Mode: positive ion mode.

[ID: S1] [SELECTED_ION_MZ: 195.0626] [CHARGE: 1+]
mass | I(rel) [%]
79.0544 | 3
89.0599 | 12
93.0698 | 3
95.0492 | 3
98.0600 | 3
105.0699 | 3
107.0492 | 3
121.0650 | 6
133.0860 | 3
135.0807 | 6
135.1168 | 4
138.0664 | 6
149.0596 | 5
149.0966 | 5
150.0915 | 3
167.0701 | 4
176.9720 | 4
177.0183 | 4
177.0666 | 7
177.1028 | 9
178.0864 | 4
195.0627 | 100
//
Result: Ion formula C8H12NaO4+; adduct and structure open. This ion alone may not settle the call. Eluted at 148 s.

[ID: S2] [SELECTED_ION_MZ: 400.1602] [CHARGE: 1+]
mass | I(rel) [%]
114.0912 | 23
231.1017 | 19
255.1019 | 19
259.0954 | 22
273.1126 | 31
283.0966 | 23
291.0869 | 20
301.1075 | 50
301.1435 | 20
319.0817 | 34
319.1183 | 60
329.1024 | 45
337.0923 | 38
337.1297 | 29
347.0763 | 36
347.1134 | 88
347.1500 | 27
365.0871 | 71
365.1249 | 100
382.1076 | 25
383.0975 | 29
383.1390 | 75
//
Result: Ion formula C18H26NO9+; adduct and structure open. Confidence 1.00. Eluted at 152 s.
Peaks:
  347.1134 C18H19O7+ (loss of 2 H2O + NH3)
  337.0923 C16H17O8+ (loss of C2H9NO)
  329.1024 C18H17O6+ (loss of H9NO3)
  319.1183 C17H19O6+ (loss of CH7NO3)
  319.0817 C16H15O7+ (loss of C2H11NO2)
  301.1075 C17H17O5+ (loss of CH9NO4)
  291.0869 C15H15O6+ (loss of C3H11NO3)
  283.0966 C17H15O4+ (loss of CH11NO5)
  273.1126 C16H17O4+ (loss of C2H9NO5)
  255.1019 C16H15O3+ (loss of C2H11NO6)
  231.1017 C14H15O3+ (loss of C4H11NO6)

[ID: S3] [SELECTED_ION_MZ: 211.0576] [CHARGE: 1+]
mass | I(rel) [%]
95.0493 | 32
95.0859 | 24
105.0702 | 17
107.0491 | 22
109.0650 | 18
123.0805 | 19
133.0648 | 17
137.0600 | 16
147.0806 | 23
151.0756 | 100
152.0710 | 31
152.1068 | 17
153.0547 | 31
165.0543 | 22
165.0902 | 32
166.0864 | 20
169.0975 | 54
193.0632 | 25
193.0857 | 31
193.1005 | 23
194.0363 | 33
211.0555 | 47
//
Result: Tentative composition C8H12NaO5+. This ion alone may not settle the call. Much of the strong signal is not assigned to this ion. Eluted at 153 s.

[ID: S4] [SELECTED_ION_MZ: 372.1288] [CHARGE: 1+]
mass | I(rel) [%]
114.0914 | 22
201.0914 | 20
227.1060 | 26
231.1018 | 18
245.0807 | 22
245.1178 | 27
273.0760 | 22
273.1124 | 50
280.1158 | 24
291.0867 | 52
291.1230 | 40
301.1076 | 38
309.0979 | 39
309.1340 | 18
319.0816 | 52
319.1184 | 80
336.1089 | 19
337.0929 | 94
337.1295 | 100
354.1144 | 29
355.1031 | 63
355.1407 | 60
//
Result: Ion formula C16H22NO9+; adduct and structure open. Confidence 1.00. Eluted at 153 s.
Peaks:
  355.1031 C16H19O9+ (loss of NH3)
  337.0929 C16H17O8+ (loss of H2O + NH3)
  336.1089 C16H18NO7+ (loss of 2 H2O)
  319.0816 C16H15O7+ (loss of 2 H2O + NH3)
  309.0979 C15H17O7+ (loss of CH5NO2)
  291.0867 C15H15O6+ (loss of CH7NO3)
  273.0760 C15H13O5+ (loss of CH9NO4)
  245.1178 C15H17O3+ (loss of CH5NO6)
  245.0807 C14H13O4+ (loss of C2H9NO5)
  231.1018 C14H15O3+ (loss of C2H7NO6)
  227.1060 C15H15O2+ (loss of CH7NO7)
  201.0914 C13H13O2+ (loss of C3H9NO7)

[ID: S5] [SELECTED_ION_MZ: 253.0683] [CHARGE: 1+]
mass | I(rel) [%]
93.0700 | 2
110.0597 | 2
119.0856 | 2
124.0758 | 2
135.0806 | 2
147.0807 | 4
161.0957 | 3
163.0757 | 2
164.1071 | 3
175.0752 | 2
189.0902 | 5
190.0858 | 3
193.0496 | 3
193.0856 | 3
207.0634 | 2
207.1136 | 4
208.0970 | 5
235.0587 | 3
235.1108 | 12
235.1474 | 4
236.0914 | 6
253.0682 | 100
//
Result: Tentative composition C10H14NaO6+. This ion alone may not settle the call. Eluted at 163 s.

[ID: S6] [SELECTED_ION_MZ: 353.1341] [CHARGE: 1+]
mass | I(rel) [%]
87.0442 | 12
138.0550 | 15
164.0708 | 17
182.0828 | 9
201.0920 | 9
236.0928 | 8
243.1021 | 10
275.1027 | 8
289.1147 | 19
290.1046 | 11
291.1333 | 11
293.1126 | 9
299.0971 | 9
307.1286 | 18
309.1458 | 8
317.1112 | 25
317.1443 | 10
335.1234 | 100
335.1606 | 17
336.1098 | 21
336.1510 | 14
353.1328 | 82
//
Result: Tentative composition C16H21N2O7+. Confidence 0.64. Eluted at 167 s.
Peaks:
  353.1328 C16H21N2O7+ (precursor)
  335.1234 C16H19N2O6+ (loss of H2O)
  309.1458 C15H21N2O5+ (loss of CO2)
  307.1286 C15H19N2O5+ (loss of CH2O2)
  293.1126 C14H17N2O5+ (loss of C2H4O2)
  275.1027 C14H15N2O4+ (loss of C2H6O3)
  243.1021 C15H15O3+ (loss of CH6N2O4)
  236.0928 C12H14NO4+ (loss of C4H7NO3)
  201.0920 C13H13O2+ (loss of C3H8N2O5)
  164.0708 C9H10NO2+ (loss of C7H11NO5)
  138.0550 C7H8NO2+
  87.0442 C4H7O2+

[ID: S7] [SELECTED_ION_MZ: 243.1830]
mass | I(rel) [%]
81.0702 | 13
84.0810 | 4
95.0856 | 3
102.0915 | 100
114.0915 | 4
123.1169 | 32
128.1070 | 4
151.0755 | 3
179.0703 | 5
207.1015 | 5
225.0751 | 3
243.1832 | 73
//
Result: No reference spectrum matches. No confident formula. Small ions: 123.1169 C9H15+, 102.0915 C5H12NO+, 81.0702 C6H9+. Eluted at 174 s.

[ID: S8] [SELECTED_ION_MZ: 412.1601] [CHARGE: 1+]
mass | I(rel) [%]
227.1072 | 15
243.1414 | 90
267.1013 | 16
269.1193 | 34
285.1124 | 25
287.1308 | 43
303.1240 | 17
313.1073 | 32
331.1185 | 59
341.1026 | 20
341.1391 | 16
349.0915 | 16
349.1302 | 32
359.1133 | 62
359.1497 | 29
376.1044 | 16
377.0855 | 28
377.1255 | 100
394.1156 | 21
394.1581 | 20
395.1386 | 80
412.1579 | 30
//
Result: Tentative composition C19H26NO9+. This ion alone may not settle the call. Eluted at 178 s.

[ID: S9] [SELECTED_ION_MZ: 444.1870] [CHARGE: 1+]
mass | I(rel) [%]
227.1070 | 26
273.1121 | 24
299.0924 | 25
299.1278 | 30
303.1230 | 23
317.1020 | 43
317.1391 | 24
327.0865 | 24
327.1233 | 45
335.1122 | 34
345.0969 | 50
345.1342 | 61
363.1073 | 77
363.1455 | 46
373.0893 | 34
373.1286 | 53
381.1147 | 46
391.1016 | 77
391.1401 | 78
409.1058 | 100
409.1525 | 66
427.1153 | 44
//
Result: Ion C20H30NO10+, likely [M+NH4]+ of C20H26O10; structure open. Confidence 0.94. Eluted at 182 s.
Peaks:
  391.1401 C20H23O8+ (loss of 2 H2O + NH3)
  373.1286 C20H21O7+ (loss of H9NO3)
  363.1073 C18H19O8+ (loss of C2H11NO2)
  345.1342 C19H21O6+ (loss of CH9NO4)
  345.0969 C18H17O7+ (loss of C2H13NO3)
  335.1122 C17H19O7+ (loss of C3H11NO3)
  327.1233 C19H19O5+ (loss of CH11NO5)
  327.0865 C18H15O6+ (loss of C2H15NO4)
  317.1391 C18H21O5+ (loss of C2H9NO5)
  317.1020 C17H17O6+ (loss of C3H13NO4)
  303.1230 C17H19O5+ (loss of C3H11NO5)
  299.1278 C18H19O4+ (loss of C2H11NO6)
  299.0924 C17H15O5+ (loss of C3H15NO5)
  227.1070 C15H15O2+

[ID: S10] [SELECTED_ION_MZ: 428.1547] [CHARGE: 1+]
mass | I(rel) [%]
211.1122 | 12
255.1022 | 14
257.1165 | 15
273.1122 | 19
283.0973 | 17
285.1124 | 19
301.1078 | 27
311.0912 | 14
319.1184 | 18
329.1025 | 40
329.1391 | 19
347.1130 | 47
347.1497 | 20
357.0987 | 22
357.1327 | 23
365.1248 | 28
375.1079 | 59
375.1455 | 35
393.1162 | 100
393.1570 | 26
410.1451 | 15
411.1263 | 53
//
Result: Ion C19H26NO10+, likely [M+NH4]+ of C19H22O10; structure open. Confidence 0.89. Eluted at 183 s.
Peaks:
  410.1451 C19H24NO9+ (loss of H2O)
  375.1079 C19H19O8+ (loss of 2 H2O + NH3)
  347.1130 C18H19O7+ (loss of CH7NO3)
  329.1025 C18H17O6+ (loss of CH9NO4)
  319.1184 C17H19O6+ (loss of C2H7NO4)
  311.0912 C18H15O5+ (loss of CH11NO5)
  301.1078 C17H17O5+ (loss of C2H9NO5)
  285.1124 C17H17O4+ (loss of C2H9NO6)
  283.0973 C17H15O4+ (loss of C2H11NO6)
  273.1122 C16H17O4+ (loss of C3H9NO6)
  255.1022 C16H15O3+ (loss of C3H11NO7)
  211.1122 C15H15O+

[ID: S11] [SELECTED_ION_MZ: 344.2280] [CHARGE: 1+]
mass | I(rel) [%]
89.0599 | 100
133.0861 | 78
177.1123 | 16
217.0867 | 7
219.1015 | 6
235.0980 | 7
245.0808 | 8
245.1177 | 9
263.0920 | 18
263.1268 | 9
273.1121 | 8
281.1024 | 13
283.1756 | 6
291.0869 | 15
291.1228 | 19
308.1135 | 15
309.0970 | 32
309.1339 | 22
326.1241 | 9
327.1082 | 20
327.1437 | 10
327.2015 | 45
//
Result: [M+NH4]+ of C14H30O8; probably heptaethylene glycol, OCCOCCOCCOCCOCCOCCOCCO or a near isomer. Confidence 0.90. Eluted at 184 s.
Peaks:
  327.2015 C14H31O8+ (loss of NH3)
  283.1756 C12H27O7+ (loss of C2H7NO)
  177.1123 C8H17O4+ (loss of C6H17NO4)
  133.0861 C6H13O3+
  89.0599 C4H9O2+
Possible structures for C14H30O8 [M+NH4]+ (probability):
  0.15 heptaethylene glycol, OCCOCCOCCOCCOCCOCCOCCO
  0.85 something else

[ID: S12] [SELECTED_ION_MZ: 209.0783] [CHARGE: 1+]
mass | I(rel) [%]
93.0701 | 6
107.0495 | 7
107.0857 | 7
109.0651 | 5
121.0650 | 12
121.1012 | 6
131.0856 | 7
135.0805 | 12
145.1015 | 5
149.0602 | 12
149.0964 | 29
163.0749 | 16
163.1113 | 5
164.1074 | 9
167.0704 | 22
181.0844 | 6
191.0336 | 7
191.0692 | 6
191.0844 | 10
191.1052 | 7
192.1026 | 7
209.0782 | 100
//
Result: Tentative composition C9H14NaO4+. Eluted at 194 s.

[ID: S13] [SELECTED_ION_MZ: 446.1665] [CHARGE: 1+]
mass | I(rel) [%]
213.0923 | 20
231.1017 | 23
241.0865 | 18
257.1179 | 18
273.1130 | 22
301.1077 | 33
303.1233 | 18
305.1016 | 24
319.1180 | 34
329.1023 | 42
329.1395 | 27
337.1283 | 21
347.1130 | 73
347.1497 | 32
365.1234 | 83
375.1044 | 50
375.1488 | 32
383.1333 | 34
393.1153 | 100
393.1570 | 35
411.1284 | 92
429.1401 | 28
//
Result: Ion C19H28NO11+, likely [M+NH4]+ of C19H24O11; structure open. Confidence 0.90. Eluted at 198 s.
Peaks:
  429.1401 C19H25O11+ (loss of NH3)
  411.1284 C19H23O10+ (loss of H2O + NH3)
  383.1333 C18H23O9+ (loss of CH5NO2)
  365.1234 C18H21O8+ (loss of CH7NO3)
  347.1130 C18H19O7+ (loss of CH9NO4)
  337.1283 C17H21O7+ (loss of C2H7NO4)
  329.1023 C18H17O6+ (loss of CH11NO5)
  319.1180 C17H19O6+ (loss of C2H9NO5)
  305.1016 C16H17O6+ (loss of C3H11NO5)
  303.1233 C17H19O5+ (loss of C2H9NO6)
  301.1077 C17H17O5+ (loss of C2H11NO6)
  273.1130 C16H17O4+ (loss of C3H11NO7)
  257.1179 C16H17O3+ (loss of C3H11NO8)
  241.0865 C15H13O3+
  231.1017 C14H15O3+

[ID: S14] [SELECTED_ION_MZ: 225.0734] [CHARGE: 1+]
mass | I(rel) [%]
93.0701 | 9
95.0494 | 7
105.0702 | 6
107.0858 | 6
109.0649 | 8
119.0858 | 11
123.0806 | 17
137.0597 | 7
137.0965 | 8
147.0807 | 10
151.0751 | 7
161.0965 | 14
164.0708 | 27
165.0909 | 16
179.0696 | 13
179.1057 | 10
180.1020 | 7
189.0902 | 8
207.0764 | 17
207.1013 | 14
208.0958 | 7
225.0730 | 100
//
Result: Ion formula C9H14NaO5+; adduct and structure open. This ion alone may not settle the call. Eluted at 200 s.

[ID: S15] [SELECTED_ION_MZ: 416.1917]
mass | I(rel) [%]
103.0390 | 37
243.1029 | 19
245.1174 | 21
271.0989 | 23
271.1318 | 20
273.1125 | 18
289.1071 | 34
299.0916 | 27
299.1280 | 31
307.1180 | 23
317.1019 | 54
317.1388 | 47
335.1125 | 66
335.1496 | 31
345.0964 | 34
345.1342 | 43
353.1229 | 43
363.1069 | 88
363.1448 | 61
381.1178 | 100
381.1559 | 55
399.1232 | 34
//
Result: Ion C19H30NO9+, likely [M+NH4]+ of C19H26O9; structure open. Confidence 0.96. Eluted at 212 s.
Peaks:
  381.1559 C19H25O8+ (loss of H2O + NH3)
  363.1448 C19H23O7+ (loss of 2 H2O + NH3)
  353.1229 C17H21O8+ (loss of C2H9NO)
  345.1342 C19H21O6+ (loss of H9NO3)
  335.1496 C18H23O6+ (loss of CH7NO3)
  335.1125 C17H19O7+ (loss of C2H11NO2)
  317.1388 C18H21O5+ (loss of CH9NO4)
  317.1019 C17H17O6+ (loss of C2H13NO3)
  307.1180 C16H19O6+ (loss of C3H11NO3)
  299.1280 C18H19O4+ (loss of CH11NO5)
  299.0916 C17H15O5+ (loss of C2H15NO4)
  289.1071 C16H17O5+ (loss of C3H13NO4)
  273.1125 C16H17O4+ (loss of C3H13NO5)
  103.0390 C4H7O3+

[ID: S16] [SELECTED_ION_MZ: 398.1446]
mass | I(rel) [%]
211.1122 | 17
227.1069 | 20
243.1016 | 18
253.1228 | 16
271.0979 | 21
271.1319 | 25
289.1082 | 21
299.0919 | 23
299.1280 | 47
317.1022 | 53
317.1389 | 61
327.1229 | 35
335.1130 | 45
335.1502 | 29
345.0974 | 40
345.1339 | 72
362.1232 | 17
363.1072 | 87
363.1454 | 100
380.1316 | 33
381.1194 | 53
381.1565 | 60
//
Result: Ion formula C18H24NO9+; adduct and structure open. Confidence 0.95. Eluted at 215 s.
Peaks:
  381.1194 C18H21O9+ (loss of NH3)
  363.1072 C18H19O8+ (loss of H2O + NH3)
  362.1232 C18H20NO7+ (loss of 2 H2O)
  345.0974 C18H17O7+ (loss of 2 H2O + NH3)
  335.1130 C17H19O7+ (loss of CH5NO2)
  317.1022 C17H17O6+ (loss of CH7NO3)
  299.0919 C17H15O5+ (loss of CH9NO4)
  289.1082 C16H17O5+ (loss of C2H7NO4)
  253.1228 C17H17O2+ (loss of CH7NO7)
  243.1016 C15H15O3+ (loss of C3H9NO6)
  227.1069 C15H15O2+ (loss of C3H9NO7)
  211.1122 C15H15O+ (loss of C3H9NO8)

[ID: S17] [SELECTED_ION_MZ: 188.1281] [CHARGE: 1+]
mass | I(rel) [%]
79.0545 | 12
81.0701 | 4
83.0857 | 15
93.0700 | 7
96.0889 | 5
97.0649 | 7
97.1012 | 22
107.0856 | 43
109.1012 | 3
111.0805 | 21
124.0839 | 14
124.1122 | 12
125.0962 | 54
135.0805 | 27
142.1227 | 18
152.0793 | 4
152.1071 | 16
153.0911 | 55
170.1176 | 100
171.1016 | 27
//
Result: Tentatively 9-amino-9-oxononanoic acid, NC(=O)CCCCCCCC(=O)O (C9H17NO3, [M+H]+). Confidence 0.52. Eluted at 239 s.
Peaks:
  171.1016 C9H15O3+ (loss of NH3)
  170.1176 C9H16NO2+ (loss of H2O)
  153.0911 C9H13O2+ (loss of H2O + NH3)
  152.1071 C9H14NO+ (loss of 2 H2O)
  142.1227 C8H16NO+ (loss of CH2O2)
  135.0805 C9H11O+ (loss of 2 H2O + NH3)
  125.0962 C8H13O+ (loss of CH5NO2)
  124.1122 C8H14N+ (loss of CH2O2 + H2O)
  111.0805 C7H11O+ (loss of C2H7NO2)
  107.0856 C8H11+ (loss of CH7NO3)
  97.1012 C7H13+ (loss of C2H5NO3)
  97.0649 C6H9O+ (loss of C3H9NO2)
  93.0700 C7H9+ (loss of C2H9NO3)
  83.0857 C6H11+ (loss of C3H7NO3)
  81.0701 C6H9+ (loss of C3H9NO3)
  79.0545 C6H7+ (loss of C3H11NO3)
Possible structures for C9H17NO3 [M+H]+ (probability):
  0.52 9-amino-9-oxononanoic acid, NC(=O)CCCCCCCC(=O)O
  0.07 8-amino-7-oxononanoic acid, CC(N)C(=O)CCCCCC(=O)O
  0.05 8-amino-2-methyl-8-oxooctanoic acid, CC(CCCCCC(N)=O)C(=O)O
  0.36 something else

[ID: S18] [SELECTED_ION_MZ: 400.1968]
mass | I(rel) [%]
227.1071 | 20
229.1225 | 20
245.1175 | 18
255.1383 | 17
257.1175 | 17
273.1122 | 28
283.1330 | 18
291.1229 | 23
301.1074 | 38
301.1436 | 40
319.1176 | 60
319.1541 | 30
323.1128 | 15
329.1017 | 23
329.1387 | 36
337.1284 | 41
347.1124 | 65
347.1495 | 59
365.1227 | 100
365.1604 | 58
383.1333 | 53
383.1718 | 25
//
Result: Ion C19H30NO8+, likely [M+NH4]+ of C19H26O8; structure open. Confidence 0.94. Eluted at 246 s.
Peaks:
  365.1604 C19H25O7+ (loss of H2O + NH3)
  347.1495 C19H23O6+ (loss of 2 H2O + NH3)
  337.1284 C17H21O7+ (loss of C2H9NO)
  329.1387 C19H21O5+ (loss of H9NO3)
  323.1128 C16H19O7+ (loss of C3H11NO)
  319.1541 C18H23O5+ (loss of CH7NO3)
  319.1176 C17H19O6+ (loss of C2H11NO2)
  301.1436 C18H21O4+ (loss of CH9NO4)
  301.1074 C17H17O5+ (loss of C2H13NO3)
  291.1229 C16H19O5+ (loss of C3H11NO3)
  283.1330 C18H19O3+ (loss of CH11NO5)
  273.1122 C16H17O4+ (loss of C3H13NO4)
  257.1175 C16H17O3+ (loss of C3H13NO5)
  255.1383 C17H19O2+ (loss of C2H11NO6)

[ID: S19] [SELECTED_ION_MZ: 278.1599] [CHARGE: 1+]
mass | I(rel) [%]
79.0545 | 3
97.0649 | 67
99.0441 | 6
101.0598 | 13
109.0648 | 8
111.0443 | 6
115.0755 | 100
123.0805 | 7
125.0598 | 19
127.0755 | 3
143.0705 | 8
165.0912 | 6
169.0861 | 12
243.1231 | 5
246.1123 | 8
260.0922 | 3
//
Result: Ion C12H24NO6+, likely [M+NH4]+ of C12H20O6; structure open. Confidence 0.89. Eluted at 248 s.
Peaks:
  243.1231 C12H19O5+ (loss of H2O + NH3)
  169.0861 C9H13O3+ (loss of C3H11NO3)
  165.0912 C10H13O2+ (loss of C2H11NO4)
  143.0705 C7H11O3+ (loss of C5H13NO3)
  125.0598 C7H9O2+ (loss of C5H15NO4)
  123.0805 C8H11O+ (loss of C4H13NO5)
  115.0755 C6H11O2+ (loss of C6H13NO4)
  111.0443 C6H7O2+ (loss of C6H17NO4)
  109.0648 C7H9O+ (loss of C5H15NO5)
  101.0598 C5H9O2+ (loss of C7H15NO4)
  99.0441 C5H7O2+ (loss of C7H17NO4)
  97.0649 C6H9O+ (loss of C6H15NO5)

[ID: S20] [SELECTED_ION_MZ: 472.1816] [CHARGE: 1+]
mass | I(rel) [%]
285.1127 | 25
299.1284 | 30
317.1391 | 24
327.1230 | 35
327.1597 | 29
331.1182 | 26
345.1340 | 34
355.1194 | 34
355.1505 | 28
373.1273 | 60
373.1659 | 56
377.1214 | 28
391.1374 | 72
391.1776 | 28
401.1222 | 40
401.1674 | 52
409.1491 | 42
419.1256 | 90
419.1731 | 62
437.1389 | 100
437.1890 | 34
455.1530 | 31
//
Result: Ion formula C21H30NO11+; adduct and structure open. Eluted at 248 s.

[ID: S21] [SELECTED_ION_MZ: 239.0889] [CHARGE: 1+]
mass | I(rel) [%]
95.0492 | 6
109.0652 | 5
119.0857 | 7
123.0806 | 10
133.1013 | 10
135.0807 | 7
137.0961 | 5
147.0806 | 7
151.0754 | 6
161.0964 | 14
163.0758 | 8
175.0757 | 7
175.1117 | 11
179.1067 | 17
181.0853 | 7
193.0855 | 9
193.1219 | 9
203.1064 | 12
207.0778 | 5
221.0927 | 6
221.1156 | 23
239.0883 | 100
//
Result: Ion formula C10H16NaO5+; adduct and structure open. This ion alone may not settle the call. Confidence 0.97. Eluted at 249 s.
Peaks:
  239.0883 C10H16NaO5+ (precursor)
  181.0853 C10H13O3+ (loss of H3NaO2)
  163.0758 C10H11O2+ (loss of H5NaO3)
  151.0754 C9H11O2+ (loss of CH5NaO3)
  147.0806 C10H11O+ (loss of H5NaO4)
  137.0961 C9H13O+ (loss of CH3NaO4)
  135.0807 C9H11O+ (loss of CH5NaO4)
  123.0806 C8H11O+ (loss of C2H5NaO4)
  119.0857 C9H11+ (loss of CH5NaO5)
  109.0652 C7H9O+ (loss of C3H7NaO4)
  95.0492 C6H7O+ (loss of C4H9NaO4)

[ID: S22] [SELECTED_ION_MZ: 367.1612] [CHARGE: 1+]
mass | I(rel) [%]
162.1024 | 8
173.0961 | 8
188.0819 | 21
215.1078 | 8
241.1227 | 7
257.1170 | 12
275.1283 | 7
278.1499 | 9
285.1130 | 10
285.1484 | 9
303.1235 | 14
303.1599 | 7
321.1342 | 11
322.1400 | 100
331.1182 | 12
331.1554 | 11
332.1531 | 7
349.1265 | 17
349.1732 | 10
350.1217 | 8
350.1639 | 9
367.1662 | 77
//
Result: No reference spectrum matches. No confident formula. Losses from the precursor: CH3NO to 322.1400. Small ions: 162.1024 C9H12N3+. Eluted at 259 s.

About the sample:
Source given for the study: environmental samples
Acquired on: Q Exactive
Preparation in this study: Seawater (200 L) filtered, acidified, solid phase extracted (PPL), eluted; analysed by LC-MS/MS in positive mode, data-dependent acquisition, Q Exactive.
Study design: An inter-laboratory comparison of LC-MS/MS analysis of a surface dissolved organic matter (DOM) sample from a pier seawater collection, extracted by solid phase extraction. The runs compare different sample amounts or elution preparations of the same DOM extract.
Run details: material: surface seawater dissolved organic matter; setting: pier surface seawater; extract: solid phase extraction (PPL)
Project: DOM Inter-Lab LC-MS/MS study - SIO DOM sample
Tags: DOM, LC-MS/MS, Inter-Lab comparison
MassIVE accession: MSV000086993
